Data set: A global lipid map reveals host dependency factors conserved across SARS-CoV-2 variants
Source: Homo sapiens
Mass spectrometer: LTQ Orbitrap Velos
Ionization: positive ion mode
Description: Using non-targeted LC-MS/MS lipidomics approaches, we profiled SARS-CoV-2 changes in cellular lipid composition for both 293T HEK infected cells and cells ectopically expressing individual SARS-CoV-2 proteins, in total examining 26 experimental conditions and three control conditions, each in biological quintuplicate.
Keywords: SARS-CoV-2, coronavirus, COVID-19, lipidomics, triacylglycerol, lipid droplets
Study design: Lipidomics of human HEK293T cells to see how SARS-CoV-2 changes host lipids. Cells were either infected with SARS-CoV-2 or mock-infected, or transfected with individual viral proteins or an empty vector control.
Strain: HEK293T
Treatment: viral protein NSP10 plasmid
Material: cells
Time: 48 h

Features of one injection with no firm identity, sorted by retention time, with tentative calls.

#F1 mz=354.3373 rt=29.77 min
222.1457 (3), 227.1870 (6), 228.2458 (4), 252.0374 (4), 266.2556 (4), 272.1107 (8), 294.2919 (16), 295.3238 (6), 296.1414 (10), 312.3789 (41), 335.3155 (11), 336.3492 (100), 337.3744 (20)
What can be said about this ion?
Tentative composition C22H44NO2+. Much of the strong signal is not assigned to this ion.

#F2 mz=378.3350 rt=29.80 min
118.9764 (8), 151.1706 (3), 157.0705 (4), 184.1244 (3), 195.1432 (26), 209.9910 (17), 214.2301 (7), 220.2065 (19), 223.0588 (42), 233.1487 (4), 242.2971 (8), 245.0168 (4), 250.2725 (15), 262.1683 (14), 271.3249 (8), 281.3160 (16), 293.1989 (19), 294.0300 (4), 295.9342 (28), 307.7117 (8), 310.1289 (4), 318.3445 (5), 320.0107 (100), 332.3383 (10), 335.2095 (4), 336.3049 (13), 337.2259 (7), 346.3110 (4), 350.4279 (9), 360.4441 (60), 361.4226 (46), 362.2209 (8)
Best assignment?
Composition C22H45NNaO2+; not identified further. This ion alone may not settle the call. Much of the strong signal is not assigned to this ion.

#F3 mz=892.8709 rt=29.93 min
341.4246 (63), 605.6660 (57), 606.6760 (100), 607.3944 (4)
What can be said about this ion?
Tentative composition C57H114NO5+.

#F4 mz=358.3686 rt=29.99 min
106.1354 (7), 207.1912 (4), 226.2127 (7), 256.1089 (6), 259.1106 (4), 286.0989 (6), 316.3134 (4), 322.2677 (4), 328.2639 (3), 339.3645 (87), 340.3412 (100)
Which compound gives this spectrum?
Tentative composition C22H48NO2+. This scan alone may not settle the call.

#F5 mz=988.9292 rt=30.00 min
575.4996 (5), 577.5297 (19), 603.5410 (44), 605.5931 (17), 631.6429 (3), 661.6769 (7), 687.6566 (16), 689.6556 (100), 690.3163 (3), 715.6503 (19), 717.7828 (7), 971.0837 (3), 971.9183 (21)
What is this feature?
Composition C63H122NO6+; not identified further.

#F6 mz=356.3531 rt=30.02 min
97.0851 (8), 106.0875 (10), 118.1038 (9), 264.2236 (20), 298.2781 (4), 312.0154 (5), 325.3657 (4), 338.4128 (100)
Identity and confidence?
Composition C22H46NO2+; not identified further. Much of the strong signal is not assigned to this ion.

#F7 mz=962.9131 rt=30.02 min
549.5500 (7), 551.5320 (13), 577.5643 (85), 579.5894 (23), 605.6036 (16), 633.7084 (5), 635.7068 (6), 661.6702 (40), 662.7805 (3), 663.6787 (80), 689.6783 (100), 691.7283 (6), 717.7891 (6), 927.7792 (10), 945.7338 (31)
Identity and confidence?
Composition C61H120NO6+; not identified further. This scan alone may not settle the call.

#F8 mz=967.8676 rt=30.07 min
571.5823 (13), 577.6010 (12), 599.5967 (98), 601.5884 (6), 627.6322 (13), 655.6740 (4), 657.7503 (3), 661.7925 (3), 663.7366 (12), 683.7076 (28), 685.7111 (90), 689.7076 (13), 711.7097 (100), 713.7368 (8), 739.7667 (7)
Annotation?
Composition C61H116NaO6+; not identified further. This ion alone may not settle the call.

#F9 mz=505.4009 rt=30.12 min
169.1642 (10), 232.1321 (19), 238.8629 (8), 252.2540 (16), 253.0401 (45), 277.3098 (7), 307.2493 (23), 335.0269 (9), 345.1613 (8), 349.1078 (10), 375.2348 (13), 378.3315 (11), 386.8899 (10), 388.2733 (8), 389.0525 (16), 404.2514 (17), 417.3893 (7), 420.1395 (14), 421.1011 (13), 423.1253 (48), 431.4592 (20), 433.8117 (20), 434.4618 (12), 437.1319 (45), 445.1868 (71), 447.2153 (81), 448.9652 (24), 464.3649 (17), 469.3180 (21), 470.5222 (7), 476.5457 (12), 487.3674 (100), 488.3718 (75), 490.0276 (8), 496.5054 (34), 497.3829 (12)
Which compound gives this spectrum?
Tentative composition C30H53N2O4+. This scan alone may not settle the call.

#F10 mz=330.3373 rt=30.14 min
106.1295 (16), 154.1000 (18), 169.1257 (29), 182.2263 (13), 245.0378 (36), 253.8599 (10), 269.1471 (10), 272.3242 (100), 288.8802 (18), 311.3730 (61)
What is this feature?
Tentative composition C20H44NO2+. Much of the strong signal is not assigned to this ion.

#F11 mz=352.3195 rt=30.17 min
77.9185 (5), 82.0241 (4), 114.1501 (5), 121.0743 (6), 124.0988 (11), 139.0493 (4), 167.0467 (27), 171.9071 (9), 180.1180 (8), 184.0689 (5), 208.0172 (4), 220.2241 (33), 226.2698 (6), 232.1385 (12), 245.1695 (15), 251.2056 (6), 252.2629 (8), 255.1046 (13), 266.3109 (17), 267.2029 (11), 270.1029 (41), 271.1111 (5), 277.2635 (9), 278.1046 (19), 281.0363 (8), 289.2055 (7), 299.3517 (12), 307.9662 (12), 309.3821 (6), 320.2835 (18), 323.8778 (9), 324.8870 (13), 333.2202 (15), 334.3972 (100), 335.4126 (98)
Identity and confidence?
Tentative composition C20H43NNaO2+. This ion alone may not settle the call. Much of the strong signal is not assigned to this ion.

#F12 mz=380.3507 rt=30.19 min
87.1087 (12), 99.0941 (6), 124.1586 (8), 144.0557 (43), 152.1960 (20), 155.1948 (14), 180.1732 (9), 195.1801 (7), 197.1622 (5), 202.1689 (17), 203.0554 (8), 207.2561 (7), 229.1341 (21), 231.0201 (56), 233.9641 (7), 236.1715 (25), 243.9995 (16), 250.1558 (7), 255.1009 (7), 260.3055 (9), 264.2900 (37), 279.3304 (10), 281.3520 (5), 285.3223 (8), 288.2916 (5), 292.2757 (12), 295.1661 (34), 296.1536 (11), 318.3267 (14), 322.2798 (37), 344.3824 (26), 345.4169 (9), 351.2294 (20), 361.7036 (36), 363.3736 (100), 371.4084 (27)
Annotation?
Composition C22H47NNaO2+; not identified further. This ion alone may not settle the call.

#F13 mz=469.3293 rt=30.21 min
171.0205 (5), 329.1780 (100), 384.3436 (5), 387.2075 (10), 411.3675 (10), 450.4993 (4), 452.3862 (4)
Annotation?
Tentative composition C28H46NaO4+. This scan alone may not settle the call. Much of the strong signal is not assigned to this ion.

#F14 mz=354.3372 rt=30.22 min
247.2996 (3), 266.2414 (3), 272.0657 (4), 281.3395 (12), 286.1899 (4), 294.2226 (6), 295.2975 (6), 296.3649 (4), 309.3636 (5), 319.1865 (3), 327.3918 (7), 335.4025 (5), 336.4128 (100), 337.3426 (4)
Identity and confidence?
Tentative composition C22H44NO2+. Much of the strong signal is not assigned to this ion.

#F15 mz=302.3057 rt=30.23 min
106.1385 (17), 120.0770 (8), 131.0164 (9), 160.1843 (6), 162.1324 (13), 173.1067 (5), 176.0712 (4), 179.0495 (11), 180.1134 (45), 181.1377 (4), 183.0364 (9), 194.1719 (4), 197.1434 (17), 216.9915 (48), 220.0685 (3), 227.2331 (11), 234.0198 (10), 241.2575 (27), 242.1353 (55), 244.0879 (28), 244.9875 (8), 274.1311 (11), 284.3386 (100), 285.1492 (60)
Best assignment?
Tentative composition C18H40NO2+. Much of the strong signal is not assigned to this ion.

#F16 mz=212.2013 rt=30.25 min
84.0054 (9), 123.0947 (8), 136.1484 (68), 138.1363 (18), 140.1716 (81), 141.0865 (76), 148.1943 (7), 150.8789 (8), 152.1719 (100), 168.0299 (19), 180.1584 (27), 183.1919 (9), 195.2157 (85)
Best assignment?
Tentative composition C13H26NO+. Much of the strong signal is not assigned to this ion.
